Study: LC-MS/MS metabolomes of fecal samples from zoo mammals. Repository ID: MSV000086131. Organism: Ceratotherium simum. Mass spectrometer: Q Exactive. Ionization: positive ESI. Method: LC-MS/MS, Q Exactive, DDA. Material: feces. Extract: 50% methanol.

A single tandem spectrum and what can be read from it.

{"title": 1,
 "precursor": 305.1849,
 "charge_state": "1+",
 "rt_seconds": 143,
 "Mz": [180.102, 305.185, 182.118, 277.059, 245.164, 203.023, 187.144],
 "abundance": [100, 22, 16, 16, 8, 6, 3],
 "assignment": ["C10H14NO2+", "C17H25N2O3+ (precursor)", "C10H16NO2+", "", "C15H21N2O+ loss of C2H4O2", "", ""]}
Annotation: Best ion formula, uncertain: C17H25N2O3+.
